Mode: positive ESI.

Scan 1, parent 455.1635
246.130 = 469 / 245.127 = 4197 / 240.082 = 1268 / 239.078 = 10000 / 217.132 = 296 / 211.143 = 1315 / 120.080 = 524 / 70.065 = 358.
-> Tentative composition C24H24N4NaO4+. Estimated probability 0.58. Elutes at 268 s.
Assigned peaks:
120.080 = C8H10N+

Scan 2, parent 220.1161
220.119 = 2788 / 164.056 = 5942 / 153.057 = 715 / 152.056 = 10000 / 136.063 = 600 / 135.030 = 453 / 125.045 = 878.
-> Ion C10H14N5O+, likely [M+H]+ of C10H13N5O; structure open. Estimated probability 0.85. Elutes at 280 s.
Assigned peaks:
125.045 = C4H5N4O+ (C6H9N lost)
135.030 = C5H3N4O+ (C5H11N lost)
152.056 = C5H6N5O+ (C5H8 lost)
164.056 = C6H6N5O+ (C4H8 lost)
220.119 = precursor

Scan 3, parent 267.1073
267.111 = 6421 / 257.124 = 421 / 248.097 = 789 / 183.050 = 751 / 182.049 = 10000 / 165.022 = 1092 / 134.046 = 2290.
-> Ranked ion formulas (unconfirmed): C11H15N4O4+ 0.28. Elutes at 285 s.

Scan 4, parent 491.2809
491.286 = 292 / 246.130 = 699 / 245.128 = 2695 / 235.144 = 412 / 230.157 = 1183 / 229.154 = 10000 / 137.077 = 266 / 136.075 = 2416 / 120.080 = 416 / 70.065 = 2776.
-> [M+H]+ of C25H38N4O6; a weak lead is tyrosyl-l-valyl-l-prolyl-l-leucine, CC(C)CC(NC(=O)C1CCCN1C(=O)C(NC(=O)C(N)Cc1ccc(O)cc1)C(C)C)C(=O)O or something close to it. Estimated probability 0.52. Elutes at 286 s.
Assigned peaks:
70.065 = C4H8N+
120.080 = C8H10N+
136.075 = C8H10NO+
229.154 = C11H21N2O3+
235.144 = C13H19N2O2+
245.128 = C14H17N2O2+
491.286 = precursor
Possible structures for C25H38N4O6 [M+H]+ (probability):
tyrosyl-l-valyl-l-prolyl-l-leucine, CC(C)CC(NC(=O)C1CCCN1C(=O)C(NC(=O)C(N)Cc1ccc(O)cc1)C(C)C)C(=O)O 38%
CCC(C)C(NC(=O)C1CCCN1C(=O)C(NC(=O)C(N)Cc1ccc(O)cc1)C(C)C)C(=O)O (in silico) 4%
other 58%

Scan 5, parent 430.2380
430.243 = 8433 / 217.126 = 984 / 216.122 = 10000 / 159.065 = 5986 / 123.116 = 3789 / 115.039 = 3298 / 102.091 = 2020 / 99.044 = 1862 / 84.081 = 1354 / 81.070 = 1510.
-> Likely COC(=O)CCC(=O)OCCN1C(C)(C)CC(OC(=O)CCC(=O)OC)CC1(C)C (C21H35NO8, [M+H]+). Likely class: Carboxylic acids and derivatives. Estimated probability 0.78. Elutes at 312 s.
Assigned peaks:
81.070 = C6H9+
84.081 = C5H10N+ tetrahydropyridinium (piperidine type)
99.044 = C5H7O2+
102.091 = C5H12NO+
115.039 = C5H7O3+ from *C(=O)CCC(=O)OC
123.116 = C9H15+
159.065 = C7H11O4+ from *CCOC(=O)CCC(=O)OC
216.122 = C10H18NO4+
430.243 = precursor
Possible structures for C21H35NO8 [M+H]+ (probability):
COC(=O)CCC(=O)OCCN1C(C)(C)CC(OC(=O)CCC(=O)OC)CC1(C)C 78%
other 22%

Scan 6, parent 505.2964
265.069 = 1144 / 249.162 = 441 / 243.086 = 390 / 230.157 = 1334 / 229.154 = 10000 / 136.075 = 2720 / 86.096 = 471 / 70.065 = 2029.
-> [M+H]+ of C26H40N4O6; a weak lead is CCC(C)C(NC(=O)C1CCCN1C(=O)C(NC(=O)C(N)Cc1ccc(O)cc1)C(C)CC)C(=O)O or something close to it. Estimated probability 0.53. Elutes at 318 s.
Assigned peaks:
70.065 = C4H8N+
86.096 = C5H12N+
136.075 = C8H10NO+
229.154 = C11H21N2O3+

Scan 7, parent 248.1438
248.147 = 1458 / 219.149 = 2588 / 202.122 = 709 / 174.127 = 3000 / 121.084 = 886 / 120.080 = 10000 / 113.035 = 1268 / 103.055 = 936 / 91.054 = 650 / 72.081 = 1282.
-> Ranked ion formulas (unconfirmed): C18H18N+ 0.52. If C18H18N+: fragments: 120.080 C8H10N+, 103.055 C8H7+, 91.054 C7H7+, 72.081 C4H10N+. Elutes at 322 s.

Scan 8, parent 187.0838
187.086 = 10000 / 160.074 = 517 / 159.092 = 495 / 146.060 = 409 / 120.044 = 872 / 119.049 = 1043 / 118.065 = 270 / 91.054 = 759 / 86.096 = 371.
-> Tentative composition C11H11N2O+. Estimated probability 0.89. Elutes at 323 s.
Assigned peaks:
91.054 = C7H7+ (C4H4N2O lost)
118.065 = C8H8N+ (C3H3NO lost)
119.049 = C8H7O+ (C3H4N2 lost)
120.044 = C7H6NO+ (C4H5N lost)
146.060 = C9H8NO+ (C2H3N lost)
159.092 = C10H11N2+ (CO lost)
187.086 = precursor

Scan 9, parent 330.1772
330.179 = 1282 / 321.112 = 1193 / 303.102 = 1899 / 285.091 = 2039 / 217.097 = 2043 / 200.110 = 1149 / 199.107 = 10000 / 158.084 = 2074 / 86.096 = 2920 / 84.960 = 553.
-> Tentative composition C18H24N3O3+. Estimated probability 0.64. Elutes at 323 s.
Assigned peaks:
86.096 = C5H12N+
199.107 = C9H15N2O3+
217.097 = C12H13N2O2+
330.179 = precursor

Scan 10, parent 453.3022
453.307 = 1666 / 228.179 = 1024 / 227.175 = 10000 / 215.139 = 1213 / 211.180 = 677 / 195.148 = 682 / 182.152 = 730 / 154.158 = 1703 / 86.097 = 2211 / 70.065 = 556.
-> Tentative composition C23H41N4O5+. Estimated probability 0.70. Elutes at 340 s.
Assigned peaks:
70.065 = C4H8N+
86.097 = C5H12N+
154.158 = C10H20N+
195.148 = C11H19N2O+
211.180 = C12H23N2O+
215.139 = C10H19N2O3+
227.175 = C12H23N2O2+
453.307 = precursor

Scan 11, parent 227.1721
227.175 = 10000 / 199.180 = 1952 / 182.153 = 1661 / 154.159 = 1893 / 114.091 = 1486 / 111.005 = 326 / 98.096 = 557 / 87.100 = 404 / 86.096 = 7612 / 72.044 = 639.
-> Small ions: 154.159 C10H20N+, 86.096 C5H12N+. Elutes at 346 s.

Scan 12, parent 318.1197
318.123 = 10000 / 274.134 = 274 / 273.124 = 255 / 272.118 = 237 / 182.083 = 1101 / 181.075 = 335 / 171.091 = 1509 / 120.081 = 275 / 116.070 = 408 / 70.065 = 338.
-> Tentative composition C19H16N3O2+. Estimated probability 0.83. Elutes at 348 s.
Assigned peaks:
70.065 = C4H8N+
120.081 = C8H10N+
171.091 = C11H11N2+
181.075 = C12H9N2+
272.118 = C18H14N3+ (CH2O2 lost)
274.134 = C18H16N3+ (CO2 lost)
318.123 = precursor

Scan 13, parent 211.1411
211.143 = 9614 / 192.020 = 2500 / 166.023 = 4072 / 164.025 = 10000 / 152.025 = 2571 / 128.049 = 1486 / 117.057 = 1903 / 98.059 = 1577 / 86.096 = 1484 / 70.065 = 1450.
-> Small ions: 86.096 C5H12N+, 70.065 C4H8N+. Elutes at 355 s.

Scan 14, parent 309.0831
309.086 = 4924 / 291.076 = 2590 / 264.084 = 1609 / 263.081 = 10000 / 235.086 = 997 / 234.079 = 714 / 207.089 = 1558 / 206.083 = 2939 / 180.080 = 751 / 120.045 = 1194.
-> Likely Flazin, O=C(O)c1cc2c([nH]c3ccccc32)c(-c2ccc(CO)o2)n1 (C17H12N2O4, [M+H]+). Likely class: Harmala alkaloids. Estimated probability 0.80. Elutes at 381 s.
Assigned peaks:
120.045 = C7H6NO+
180.080 = C13H10N+
235.086 = C15H11N2O+ (C2H2O3 lost)
263.081 = C16H11N2O2+ (CH2O2 lost)
291.076 = C17H11N2O3+ (H2O lost)
309.086 = precursor
Possible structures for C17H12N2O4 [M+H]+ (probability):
Flazin, O=C(O)c1cc2c([nH]c3ccccc32)c(-c2ccc(CO)o2)n1 80%
other 20%

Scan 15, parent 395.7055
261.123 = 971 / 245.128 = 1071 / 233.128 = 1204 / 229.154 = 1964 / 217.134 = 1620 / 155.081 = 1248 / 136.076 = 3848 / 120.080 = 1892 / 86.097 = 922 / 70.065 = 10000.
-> Small ions: 86.097 C5H12N+, 70.065 C4H8N+. Elutes at 382 s.

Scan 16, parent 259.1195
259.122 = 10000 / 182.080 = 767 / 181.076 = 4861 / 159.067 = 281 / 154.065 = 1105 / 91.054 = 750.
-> Ranked ion formulas (unconfirmed): C13H15N4O2+ 0.67. If right, neutral C13H14N4O2, [M+H]+. If C13H15N4O2+: assigned ions: 181.076 C12H9N2+, 159.067 C8H7N4+, 154.065 C11H8N+, 91.054 C7H7+. Elutes at 390 s.

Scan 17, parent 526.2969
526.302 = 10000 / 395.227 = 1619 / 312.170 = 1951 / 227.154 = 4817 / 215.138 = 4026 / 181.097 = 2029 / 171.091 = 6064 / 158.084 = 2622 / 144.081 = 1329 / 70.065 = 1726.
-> Tentative composition C28H40N5O5+. Estimated probability 0.66. Elutes at 391 s.
Assigned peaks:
70.065 = C4H8N+
144.081 = C10H10N+
171.091 = C11H11N2+
181.097 = C9H13N2O2+
215.138 = C10H19N2O3+
227.154 = C15H19N2+
312.170 = C18H22N3O2+
395.227 = C19H31N4O5+
526.302 = precursor
Possible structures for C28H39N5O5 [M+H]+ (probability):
CC(C)CC1NC(C(=O)NCC(=O)N2CCCC2C(=O)NC(C(=O)O)C(C)C)Cc2c[nH]c3cccc1c23 (in silico) 11%
other 89%

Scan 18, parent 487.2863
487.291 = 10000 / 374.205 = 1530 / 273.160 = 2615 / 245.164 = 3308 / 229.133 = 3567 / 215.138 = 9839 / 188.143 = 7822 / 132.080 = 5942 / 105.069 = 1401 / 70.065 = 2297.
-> Ion C26H39N4O5+, likely [M+H]+ of C26H38N4O5; structure open. Estimated probability 0.77. Elutes at 397 s.
Assigned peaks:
70.065 = C4H8N+
105.069 = C8H9+
132.080 = C9H10N+
188.143 = C13H18N+
215.138 = C10H19N2O3+
229.133 = C14H17N2O+
245.164 = C15H21N2O+
273.160 = C16H21N2O2+
374.205 = C20H28N3O4+
487.291 = precursor

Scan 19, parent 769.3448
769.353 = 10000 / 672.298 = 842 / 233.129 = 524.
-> Ion C39H50N6NaO9+, likely [M+Na]+ of C39H50N6O9; structure open. Likely class: Polypeptides. This ion alone may not settle the call. Estimated probability 0.87. Elutes at 419 s.

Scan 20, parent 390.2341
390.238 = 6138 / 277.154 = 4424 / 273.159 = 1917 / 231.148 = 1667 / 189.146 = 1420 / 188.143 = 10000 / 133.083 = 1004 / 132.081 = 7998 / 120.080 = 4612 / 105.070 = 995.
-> Tentative composition C21H32N3O4+. Estimated probability 0.78. Elutes at 423 s.
Assigned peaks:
105.070 = C8H9+
120.080 = C8H10N+
132.081 = C9H10N+
188.143 = C13H18N+
231.148 = C14H19N2O+
273.159 = C16H21N2O2+
277.154 = C15H21N2O3+
390.238 = precursor

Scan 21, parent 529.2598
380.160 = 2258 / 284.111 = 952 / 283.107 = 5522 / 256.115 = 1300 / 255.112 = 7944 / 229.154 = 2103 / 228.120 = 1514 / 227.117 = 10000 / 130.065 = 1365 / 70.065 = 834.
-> Tentative composition C27H37N4O7+. This ion alone may not settle the call. Estimated probability 0.83. Elutes at 430 s.
Assigned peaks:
70.065 = C4H8N+
130.065 = C9H8N+
227.117 = C14H15N2O+
229.154 = C11H21N2O3+
255.112 = C15H15N2O2+
283.107 = C16H15N2O3+
380.160 = C21H22N3O4+

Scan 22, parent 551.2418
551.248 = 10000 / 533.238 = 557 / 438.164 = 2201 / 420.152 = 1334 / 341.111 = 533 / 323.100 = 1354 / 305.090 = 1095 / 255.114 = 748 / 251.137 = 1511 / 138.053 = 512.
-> Ion C27H36N4NaO7+, likely [M+Na]+ of C27H36N4O7; structure open. Estimated probability 0.84. Elutes at 431 s.
Assigned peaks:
138.053 = C5H9NNaO2+
420.152 = C21H23N3NaO5+
533.238 = C27H34N4NaO6+ (H2O lost)
551.248 = precursor

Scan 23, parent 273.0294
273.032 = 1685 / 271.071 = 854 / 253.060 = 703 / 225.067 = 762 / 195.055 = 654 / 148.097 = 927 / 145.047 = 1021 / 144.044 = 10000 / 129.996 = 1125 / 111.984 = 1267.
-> Likely Indolokine A5, O=C(O)c1csc(C(=O)c2c[nH]c3ccccc23)n1 (C13H8N2O3S, [M+H]+). Likely class: Indoles and derivatives. Estimated probability 0.72. Elutes at 433 s.
Assigned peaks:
111.984 = C4H2NOS+
129.996 = C4H4NO2S+ from *c1nc(C(=O)O)cs1
144.044 = C9H6NO+ from *C(=O)c1c[nH]c2ccccc12
195.055 = C12H7N2O+ (CH2O2S lost)
225.067 = C13H9N2O2+ (OS lost)
273.032 = precursor
Possible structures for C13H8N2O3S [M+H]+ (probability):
Indolokine A5, O=C(O)c1csc(C(=O)c2c[nH]c3ccccc23)n1 72%
1H-indole-3-carbonyl 1,3-thiazole-4-carboxylate, O=C(OC(=O)c1c[nH]c2ccccc12)c1cscn1 3%
other 25%

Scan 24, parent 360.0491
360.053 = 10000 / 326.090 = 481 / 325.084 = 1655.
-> Ion C20H11ClN3O2+, likely [M+H]+ of C20H10ClN3O2; structure open. Estimated probability 0.73. Elutes at 456 s.
Possible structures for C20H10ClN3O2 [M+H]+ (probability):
O=C1NC(=O)c2c1c1c3ccccc3[nH]c1c1[nH]c3cc(Cl)ccc3c21 4%
O=C1NC(=O)c2c1c1c3ccccc3[nH]c1c1[nH]c3c(Cl)cccc3c21 4%
Tjipanazole M, O=C1NC(=O)c2c1c1c3ccccc3[nH]c1c1[nH]c3ccc(Cl)cc3c21 3%
other 89%

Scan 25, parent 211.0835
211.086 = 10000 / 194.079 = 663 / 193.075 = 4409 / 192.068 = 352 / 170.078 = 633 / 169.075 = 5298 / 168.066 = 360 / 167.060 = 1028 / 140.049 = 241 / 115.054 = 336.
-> Ion C13H11N2O+, likely [M+H]+ of C13H10N2O; structure open. Estimated probability 0.90. Elutes at 459 s.
Assigned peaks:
115.054 = C9H7+ (C4H4N2O lost)
140.049 = C10H6N+ (C3H5NO lost)
167.060 = C11H7N2+ (C2H4O lost)
169.075 = C11H9N2+ (C2H2O lost)
193.075 = C13H9N2+ (H2O lost)
211.086 = precursor
Possible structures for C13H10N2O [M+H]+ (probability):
1-acetyl beta carboline, CC(=O)c1nccc2c1[nH]c1ccccc12 28%
other 72%

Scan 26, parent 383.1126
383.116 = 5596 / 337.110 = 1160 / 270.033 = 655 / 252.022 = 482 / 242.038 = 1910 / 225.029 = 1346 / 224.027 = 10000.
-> Ranked ion formulas (unconfirmed): C21H20ClN2O3+ 0.10; C22H15N4O3+ 0.09. Elutes at 459 s.

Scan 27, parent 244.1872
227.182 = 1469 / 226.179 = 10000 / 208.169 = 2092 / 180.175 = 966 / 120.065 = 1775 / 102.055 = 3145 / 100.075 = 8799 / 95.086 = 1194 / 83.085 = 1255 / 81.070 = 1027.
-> Unknown. Elutes at 461 s.

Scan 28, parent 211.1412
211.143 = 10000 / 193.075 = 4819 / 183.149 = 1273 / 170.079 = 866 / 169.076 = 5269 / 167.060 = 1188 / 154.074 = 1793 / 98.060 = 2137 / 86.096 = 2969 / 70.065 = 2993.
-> Small ions: 86.096 C5H12N+, 70.065 C4H8N+. Elutes at 471 s.

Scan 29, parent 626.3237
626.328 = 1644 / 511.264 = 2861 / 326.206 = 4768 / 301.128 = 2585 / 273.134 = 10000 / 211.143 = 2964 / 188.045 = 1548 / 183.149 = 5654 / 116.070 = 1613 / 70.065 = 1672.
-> Ion C31H44N7O7+, likely [M+H]+ of C31H43N7O7; structure open. Estimated probability 0.82. Elutes at 471 s.
Assigned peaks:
70.065 = C4H8N+
116.070 = C5H10NO2+
183.149 = C10H19N2O+
188.045 = C9H6N3O2+
211.143 = C11H19N2O2+
626.328 = precursor

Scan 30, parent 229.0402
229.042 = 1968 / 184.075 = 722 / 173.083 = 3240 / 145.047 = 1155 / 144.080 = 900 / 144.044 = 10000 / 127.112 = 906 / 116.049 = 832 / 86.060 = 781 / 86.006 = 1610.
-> Ion C12H9N2OS+, likely [M+H]+ of C12H8N2OS; structure open. Estimated probability 0.81. Elutes at 482 s.
Assigned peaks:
86.006 = C3H4NS+
116.049 = C8H6N+
144.044 = C9H6NO+ (C3H3NS lost)
229.042 = precursor
Possible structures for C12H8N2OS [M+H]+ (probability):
Indothiazinone, O=C(c1nccs1)c1c[nH]c2ccccc12 37%
other 63%

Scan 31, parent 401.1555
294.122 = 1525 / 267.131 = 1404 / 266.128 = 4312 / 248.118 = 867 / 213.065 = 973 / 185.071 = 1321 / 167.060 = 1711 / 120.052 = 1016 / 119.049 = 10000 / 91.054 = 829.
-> Small ions: 91.054 C7H7+. Elutes at 492 s.

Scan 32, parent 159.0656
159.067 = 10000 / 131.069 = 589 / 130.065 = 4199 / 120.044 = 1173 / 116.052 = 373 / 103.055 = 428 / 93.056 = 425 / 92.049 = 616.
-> Small ions: 130.065 C9H8N+, 92.049 C6H6N+. Elutes at 505 s.

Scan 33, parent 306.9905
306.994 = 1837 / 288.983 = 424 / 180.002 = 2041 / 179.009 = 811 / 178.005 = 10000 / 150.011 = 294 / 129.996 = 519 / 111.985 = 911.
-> [M+H]+ of C13H7ClN2O3S; a weak lead is O=C(O)c1csc(C(=O)c2c[nH]c3ccc(Cl)cc23)n1 or something close to it. Likely class: Indoles and derivatives. Estimated probability 0.50. Elutes at 524 s.
Assigned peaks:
111.985 = C4H2NOS+
129.996 = C4H4NO2S+
178.005 = C9H5ClNO+
288.983 = C13H6ClN2O2S+ (H2O lost)
306.994 = precursor
Possible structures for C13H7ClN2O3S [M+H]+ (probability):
O=C(O)c1csc(C(=O)c2c[nH]c3ccc(Cl)cc23)n1 35%
O=C(O)c1csc(C(=O)c2c[nH]c3cccc(Cl)c23)n1 (in silico) 6%
O=C(O)c1csc(C(=O)c2c[nH]c3c(Cl)cccc23)n1 (in silico) 4%
other 55%

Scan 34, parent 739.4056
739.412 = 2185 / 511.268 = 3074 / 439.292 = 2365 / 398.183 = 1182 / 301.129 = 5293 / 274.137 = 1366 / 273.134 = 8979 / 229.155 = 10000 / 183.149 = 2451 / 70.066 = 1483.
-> Ion C37H55N8O8+, likely [M+H]+ of C37H54N8O8; structure open. Estimated probability 0.84. Elutes at 525 s.
Assigned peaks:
70.066 = C4H8N+
183.149 = C10H19N2O+
229.155 = C11H21N2O3+
739.412 = precursor

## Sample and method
Sample origin: Burkholderia
Acquired on: impact
Medium: LB
Time: 48 h
Extract: ethyl acetate
Title: Burkholderia trimethoprim LB
MassIVE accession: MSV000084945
